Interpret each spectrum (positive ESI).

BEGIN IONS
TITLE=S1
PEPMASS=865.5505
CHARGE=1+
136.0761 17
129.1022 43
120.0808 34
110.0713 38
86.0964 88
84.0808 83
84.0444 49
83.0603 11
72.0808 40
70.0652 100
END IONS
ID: Low-mass fragments fit 136.0761 C8H10NO+, 129.1022 C6H13N2O+, 120.0808 C8H10N+, 110.0713 C5H8N3+, 86.0964 C5H12N+, 84.0808 C5H10N+, 84.0444 C4H6NO+, 83.0603 C4H7N2+, 72.0808 C4H10N+, 70.0652 C4H8N+. It comes off at 5.9 min.

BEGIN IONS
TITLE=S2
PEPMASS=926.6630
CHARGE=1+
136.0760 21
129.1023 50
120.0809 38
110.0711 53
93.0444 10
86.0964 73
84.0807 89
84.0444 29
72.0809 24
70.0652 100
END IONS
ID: Low-mass fragments fit 136.0760 C8H10NO+, 129.1023 C6H13N2O+, 120.0809 C8H10N+, 110.0711 C5H8N3+, 93.0444 C5H5N2+, 86.0964 C5H12N+, 84.0807 C5H10N+, 84.0444 C4H6NO+, 72.0809 C4H10N+, 70.0652 C4H8N+. It comes off at 6.3 min.

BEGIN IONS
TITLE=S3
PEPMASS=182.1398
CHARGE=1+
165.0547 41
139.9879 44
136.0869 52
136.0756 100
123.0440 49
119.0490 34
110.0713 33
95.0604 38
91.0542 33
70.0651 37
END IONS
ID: Ion formula probably C8H16N5+. (p = 0.69). It comes off at 5.3 min.
Assigned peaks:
  70.0651: C4H8N+
  95.0604: C5H7N2+
  110.0713: C5H8N3+
  136.0869: C7H10N3+

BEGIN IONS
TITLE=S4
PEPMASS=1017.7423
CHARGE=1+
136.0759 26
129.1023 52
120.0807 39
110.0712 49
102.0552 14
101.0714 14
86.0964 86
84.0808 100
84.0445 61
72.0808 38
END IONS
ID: Low-mass fragments fit 136.0759 C8H10NO+, 129.1023 C6H13N2O+, 120.0807 C8H10N+, 110.0712 C5H8N3+, 102.0552 C4H8NO2+, 101.0714 C4H9N2O+, 86.0964 C5H12N+, 84.0808 C5H10N+, 84.0445 C4H6NO+, 72.0808 C4H10N+. It comes off at 5.9 min.

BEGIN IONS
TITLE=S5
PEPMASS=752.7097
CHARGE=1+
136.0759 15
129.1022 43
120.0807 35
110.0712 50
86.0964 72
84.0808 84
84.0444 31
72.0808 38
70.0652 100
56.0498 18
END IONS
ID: Low-mass fragments fit 136.0759 C8H10NO+, 129.1022 C6H13N2O+, 120.0807 C8H10N+, 110.0712 C5H8N3+, 86.0964 C5H12N+, 84.0808 C5H10N+, 84.0444 C4H6NO+, 72.0808 C4H10N+, 70.0652 C4H8N+, 56.0498 C3H6N+. Tentative formulas, best first: C47H94NO5+ (score 0.19, explains 74%). It comes off at 6.1 min.

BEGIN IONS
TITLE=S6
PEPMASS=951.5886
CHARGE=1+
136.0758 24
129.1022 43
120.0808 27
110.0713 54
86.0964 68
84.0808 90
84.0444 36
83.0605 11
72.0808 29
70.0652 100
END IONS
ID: Low-mass fragments fit 136.0758 C8H10NO+, 129.1022 C6H13N2O+, 120.0808 C8H10N+, 110.0713 C5H8N3+, 86.0964 C5H12N+, 84.0808 C5H10N+, 84.0444 C4H6NO+, 83.0605 C4H7N2+, 72.0808 C4H10N+, 70.0652 C4H8N+. It comes off at 6.1 min.

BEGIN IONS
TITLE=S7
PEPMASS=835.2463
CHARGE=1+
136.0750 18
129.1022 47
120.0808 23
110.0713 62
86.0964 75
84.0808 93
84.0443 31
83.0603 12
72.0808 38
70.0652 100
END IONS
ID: Low-mass fragments fit 129.1022 C6H13N2O+, 120.0808 C8H10N+, 110.0713 C5H8N3+, 86.0964 C5H12N+, 84.0808 C5H10N+, 84.0443 C4H6NO+, 83.0603 C4H7N2+, 72.0808 C4H10N+, 70.0652 C4H8N+. It comes off at 6.2 min.

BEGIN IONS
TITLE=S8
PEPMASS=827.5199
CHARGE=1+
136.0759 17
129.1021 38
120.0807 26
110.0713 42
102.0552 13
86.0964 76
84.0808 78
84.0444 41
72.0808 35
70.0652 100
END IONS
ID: Low-mass fragments fit 136.0759 C8H10NO+, 129.1021 C6H13N2O+, 120.0807 C8H10N+, 110.0713 C5H8N3+, 102.0552 C4H8NO2+, 86.0964 C5H12N+, 84.0808 C5H10N+, 84.0444 C4H6NO+, 72.0808 C4H10N+, 70.0652 C4H8N+. It comes off at 6.0 min.

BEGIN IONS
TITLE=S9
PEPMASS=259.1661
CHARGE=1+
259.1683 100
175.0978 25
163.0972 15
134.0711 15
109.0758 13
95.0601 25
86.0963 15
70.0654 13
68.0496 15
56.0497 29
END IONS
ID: Low-mass fragments fit 134.0711 C7H8N3+, 109.0758 C6H9N2+, 95.0601 C5H7N2+, 86.0963 C5H12N+, 70.0654 C4H8N+, 68.0496 C4H6N+, 56.0497 C3H6N+. Tentative formulas, best first: C13H19N6+ (score 0.17, explains 87%). It comes off at 5.2 min.

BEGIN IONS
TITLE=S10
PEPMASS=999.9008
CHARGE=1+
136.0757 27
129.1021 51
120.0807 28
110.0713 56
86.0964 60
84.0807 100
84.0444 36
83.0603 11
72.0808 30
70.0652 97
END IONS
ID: Low-mass fragments fit 136.0757 C8H10NO+, 129.1021 C6H13N2O+, 120.0807 C8H10N+, 110.0713 C5H8N3+, 86.0964 C5H12N+, 84.0807 C5H10N+, 84.0444 C4H6NO+, 83.0603 C4H7N2+, 72.0808 C4H10N+, 70.0652 C4H8N+. It comes off at 6.1 min.

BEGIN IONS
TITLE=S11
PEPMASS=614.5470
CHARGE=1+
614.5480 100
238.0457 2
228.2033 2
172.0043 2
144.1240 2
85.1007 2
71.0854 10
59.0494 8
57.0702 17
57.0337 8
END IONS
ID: A weak lead: Cer 38:2;O2, C38H73NO3, [M+Na]+. This ion alone may not settle the call. (p = 0.59). It comes off at 4.6 min.
Assigned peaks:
  57.0337: C3H5O+
  57.0702: C4H9+
  59.0494: C3H7O+
  71.0854: C5H11+
  85.1007: C6H13+
  614.5480: precursor

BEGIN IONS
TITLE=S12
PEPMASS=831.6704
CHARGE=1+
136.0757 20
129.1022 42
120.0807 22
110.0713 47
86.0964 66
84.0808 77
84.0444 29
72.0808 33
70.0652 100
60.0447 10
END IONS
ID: Low-mass fragments fit 136.0757 C8H10NO+, 129.1022 C6H13N2O+, 120.0807 C8H10N+, 110.0713 C5H8N3+, 86.0964 C5H12N+, 84.0808 C5H10N+, 84.0444 C4H6NO+, 72.0808 C4H10N+, 70.0652 C4H8N+, 60.0447 C2H6NO+. It comes off at 6.1 min.

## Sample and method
Species: Mus musculus
MS platform: Q Exactive
Study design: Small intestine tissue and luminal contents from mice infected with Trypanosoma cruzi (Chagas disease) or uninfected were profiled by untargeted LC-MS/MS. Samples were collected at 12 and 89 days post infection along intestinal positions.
Sample metadata: material: small intestine tissue; method: C8 reverse phase, positive mode, Q Exactive ddMS2; distance from anus: 10 cm; treatment: Trypanosoma cruzi infection; time: 12 days post infection; health: Chagas disease; setting: ileum
Study: Mice GIMap Small-Intestine Positive
MassIVE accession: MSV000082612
